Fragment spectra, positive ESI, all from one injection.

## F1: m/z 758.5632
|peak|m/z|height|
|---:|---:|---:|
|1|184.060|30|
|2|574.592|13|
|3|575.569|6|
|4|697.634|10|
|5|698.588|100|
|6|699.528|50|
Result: Best ion formula, uncertain: C42H81NO8P+. This scan alone may not settle the call. RT = 3193 s

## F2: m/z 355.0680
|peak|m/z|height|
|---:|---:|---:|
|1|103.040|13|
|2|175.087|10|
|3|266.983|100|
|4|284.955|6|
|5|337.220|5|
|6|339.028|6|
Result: Likely siloxane background ion. This scan alone may not settle the call. RT = 3086 s

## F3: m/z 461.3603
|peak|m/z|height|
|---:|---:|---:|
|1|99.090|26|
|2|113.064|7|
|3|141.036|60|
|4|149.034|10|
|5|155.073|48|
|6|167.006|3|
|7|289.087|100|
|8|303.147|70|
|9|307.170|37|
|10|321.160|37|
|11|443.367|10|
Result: Best ion formula, uncertain: C29H49O4+. This scan alone may not settle the call. Some main peaks are unassigned, so the spectrum may be mixed. RT = 3095 s

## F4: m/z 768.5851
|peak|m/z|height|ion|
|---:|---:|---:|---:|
|1|183.993|100||
|2|184.986|24|C6H4NO4P+•|
|3|186.029|7||
|4|526.367|4||
|5|527.365|10||
|6|528.371|5||
|7|585.530|15||
|8|627.569|23|C42H75O3+|
|9|709.500|79||
|10|710.250|3||
Result: Tentatively the lipid PC 36:2 (C44H84NO8P, [M+H-H2O]+). RT = 3128 s

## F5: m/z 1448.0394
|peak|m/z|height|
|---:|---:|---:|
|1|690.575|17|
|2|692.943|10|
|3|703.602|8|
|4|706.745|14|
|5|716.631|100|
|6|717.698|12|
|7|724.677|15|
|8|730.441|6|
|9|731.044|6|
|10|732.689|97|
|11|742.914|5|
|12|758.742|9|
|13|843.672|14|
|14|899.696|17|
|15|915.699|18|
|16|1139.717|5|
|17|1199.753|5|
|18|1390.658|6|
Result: Best ion formula, uncertain: C82H149N2O14P2+. This ion alone may not settle the call. Some main peaks are unassigned, so the spectrum may be mixed. RT = 3139 s

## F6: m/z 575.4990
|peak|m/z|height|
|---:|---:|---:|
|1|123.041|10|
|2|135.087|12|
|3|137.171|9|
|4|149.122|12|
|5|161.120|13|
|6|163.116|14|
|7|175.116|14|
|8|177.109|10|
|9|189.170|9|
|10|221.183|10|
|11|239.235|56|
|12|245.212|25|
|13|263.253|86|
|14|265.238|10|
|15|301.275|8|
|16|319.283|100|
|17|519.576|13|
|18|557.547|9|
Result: Best ion formula, uncertain: C37H67O4+. RT = 3039 s

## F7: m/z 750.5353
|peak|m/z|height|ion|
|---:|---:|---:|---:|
|1|361.344|26|C25H45O+|
|2|364.322|55||
|3|387.370|28||
|4|390.310|100|C21H45NO3P+|
|5|390.996|6||
|6|609.594|9||
|7|732.601|22||
Result: Best ion formula, uncertain: C43H77NO7P+. RT = 3198 s

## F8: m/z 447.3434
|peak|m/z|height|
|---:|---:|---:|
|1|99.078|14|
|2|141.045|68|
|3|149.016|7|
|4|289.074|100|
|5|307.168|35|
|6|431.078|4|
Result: Best ion formula, uncertain: C28H47O4+. This scan alone may not settle the call. Some main peaks are unassigned, so the spectrum may be mixed. RT = 3160 s

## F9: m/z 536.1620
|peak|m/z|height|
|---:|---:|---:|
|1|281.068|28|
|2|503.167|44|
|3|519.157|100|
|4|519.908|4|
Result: Likely siloxane background ion. This scan alone may not settle the call. RT = 3112 s

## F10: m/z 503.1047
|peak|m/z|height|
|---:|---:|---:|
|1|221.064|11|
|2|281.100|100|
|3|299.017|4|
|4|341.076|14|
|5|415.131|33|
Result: Likely siloxane background ion. This scan alone may not settle the call. RT = 3116 s

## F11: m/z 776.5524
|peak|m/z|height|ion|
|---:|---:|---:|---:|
|1|387.327|41||
|2|388.290|33||
|3|389.346|14||
|4|390.265|100||
|5|391.227|8||
|6|392.276|4||
|7|635.571|24|C44H75O2+|
|8|758.604|21||
Result: The ion is C45H79NO7P+. This scan alone may not settle the call. RT = 3181 s

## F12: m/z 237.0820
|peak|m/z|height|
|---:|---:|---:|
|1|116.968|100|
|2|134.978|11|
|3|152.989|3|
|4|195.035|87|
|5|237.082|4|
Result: Probably not a sample metabolite as such: calcium adduct ion, CaC8H21O3S+. RT = 3091 s

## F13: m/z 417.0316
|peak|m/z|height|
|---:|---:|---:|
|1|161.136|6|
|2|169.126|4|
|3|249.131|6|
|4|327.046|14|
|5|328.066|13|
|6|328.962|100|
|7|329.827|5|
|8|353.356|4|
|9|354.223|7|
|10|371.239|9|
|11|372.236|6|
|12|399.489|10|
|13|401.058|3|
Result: Likely inorganic or metal-containing ion. This scan alone may not settle the call. RT = 3122 s

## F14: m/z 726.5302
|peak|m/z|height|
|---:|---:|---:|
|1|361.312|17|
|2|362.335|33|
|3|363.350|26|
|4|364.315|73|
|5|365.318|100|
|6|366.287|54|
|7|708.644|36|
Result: Best ion formula, uncertain: C41H75NO7P+. The selected precursor is its M+2 isotope peak. RT = 3135 s

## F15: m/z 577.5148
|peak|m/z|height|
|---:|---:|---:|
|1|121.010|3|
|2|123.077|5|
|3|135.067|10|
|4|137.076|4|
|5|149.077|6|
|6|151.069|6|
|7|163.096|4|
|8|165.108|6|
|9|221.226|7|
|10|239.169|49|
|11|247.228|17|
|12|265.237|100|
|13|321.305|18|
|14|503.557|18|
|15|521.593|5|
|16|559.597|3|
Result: The ion is C37H69O4+. This scan alone may not settle the call. Some main peaks are unassigned, so the spectrum may be mixed. RT = 3220 s

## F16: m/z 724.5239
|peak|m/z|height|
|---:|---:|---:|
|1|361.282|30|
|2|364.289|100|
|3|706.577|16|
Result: The ion is C41H75NO7P+. This scan alone may not settle the call. RT = 3189 s

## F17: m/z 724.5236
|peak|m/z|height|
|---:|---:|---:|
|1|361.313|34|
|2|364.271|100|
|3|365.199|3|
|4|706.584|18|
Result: The ion is C41H75NO7P+. This scan alone may not settle the call. RT = 3128 s

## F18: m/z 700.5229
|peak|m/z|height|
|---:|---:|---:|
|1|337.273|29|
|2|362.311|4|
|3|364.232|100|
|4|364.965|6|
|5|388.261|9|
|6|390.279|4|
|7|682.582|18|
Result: The ion is C39H75NO7P+. This scan alone may not settle the call. RT = 3237 s

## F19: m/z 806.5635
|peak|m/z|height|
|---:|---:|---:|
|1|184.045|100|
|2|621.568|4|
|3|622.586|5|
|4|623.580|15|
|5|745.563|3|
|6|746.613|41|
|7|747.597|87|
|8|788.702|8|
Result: Best ion formula, uncertain: C46H81NO8P+. This scan alone may not settle the call. RT = 3048 s

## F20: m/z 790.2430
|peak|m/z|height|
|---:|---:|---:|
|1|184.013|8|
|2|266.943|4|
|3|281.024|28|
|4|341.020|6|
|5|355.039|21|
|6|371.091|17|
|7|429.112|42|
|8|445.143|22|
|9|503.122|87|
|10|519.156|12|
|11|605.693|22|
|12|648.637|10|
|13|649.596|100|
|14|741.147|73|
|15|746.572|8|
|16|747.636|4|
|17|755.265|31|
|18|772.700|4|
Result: Likely siloxane background ion. This scan alone may not settle the call. RT = 3036 s

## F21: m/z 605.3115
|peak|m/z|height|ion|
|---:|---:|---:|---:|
|1|159.035|5||
|2|213.142|4||
|3|215.121|12||
|4|223.027|9|C7H13O4P2+|
|5|241.120|12||
|6|243.189|7||
|7|271.216|43||
|8|279.115|45|C22H15+|
|9|297.116|16||
|10|335.199|100||
|11|343.106|3||
|12|353.243|4||
|13|437.142|5||
|14|493.218|24||
|15|549.283|63||
Result: Likely Bis (2,4-di-tert-butylphenyl) pentaerythritol diphosphite, CC(C)(C)c1ccc(OP2OCC3(CO2)COP(Oc2ccc(C(C)(C)C)cc2C(C)(C)C)OC3)c(C(C)(C)C)c1 (C33H50O6P2, [M+H]+). Likely class: Benzene and substituted derivatives. This scan alone may not settle the call. RT = 3219 s.
Candidates for C33H50O6P2 [M+H]+, with the chance of each: 0.73 Bis (2,4-di-tert-butylphenyl) pentaerythritol diphosphite, CC(C)(C)c1ccc(OP2OCC3(CO2)COP(Oc2ccc(C(C)(C)C)cc2C(C)(C)C)OC3)c(C(C)(C)C)c1; 0.27 something else

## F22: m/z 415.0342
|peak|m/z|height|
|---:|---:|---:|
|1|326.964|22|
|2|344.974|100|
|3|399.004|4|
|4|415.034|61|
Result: Likely inorganic or metal-containing ion. RT = 3116 s

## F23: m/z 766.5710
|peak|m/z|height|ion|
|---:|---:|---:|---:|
|1|184.042|100||
|2|526.403|12|C30H57NO4P+|
|3|625.604|25||
Result: Best ion formula, uncertain: C44H81NO7P+. RT = 3138 s

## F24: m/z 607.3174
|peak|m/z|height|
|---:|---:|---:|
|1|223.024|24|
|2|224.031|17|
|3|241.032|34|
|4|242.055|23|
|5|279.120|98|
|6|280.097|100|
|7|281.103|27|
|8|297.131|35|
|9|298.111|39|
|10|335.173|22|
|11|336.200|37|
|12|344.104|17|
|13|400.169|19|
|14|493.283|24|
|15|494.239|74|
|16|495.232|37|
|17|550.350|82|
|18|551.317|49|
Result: Best ion formula, uncertain: C33H51O6P2+. The selected precursor is its M+2 isotope peak. RT = 3225 s

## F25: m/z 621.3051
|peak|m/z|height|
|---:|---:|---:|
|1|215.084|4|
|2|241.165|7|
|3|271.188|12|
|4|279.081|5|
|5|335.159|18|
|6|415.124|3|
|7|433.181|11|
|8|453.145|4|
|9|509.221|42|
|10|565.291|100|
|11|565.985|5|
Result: The ion is C33H51O7P2+. This scan alone may not settle the call. Some main peaks are unassigned, so the spectrum may be mixed. RT = 3224 s

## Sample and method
Species: Mus musculus
Acquired on: LTQ Orbitrap Velos Pro
Material: lung
Time: 2 days
Method: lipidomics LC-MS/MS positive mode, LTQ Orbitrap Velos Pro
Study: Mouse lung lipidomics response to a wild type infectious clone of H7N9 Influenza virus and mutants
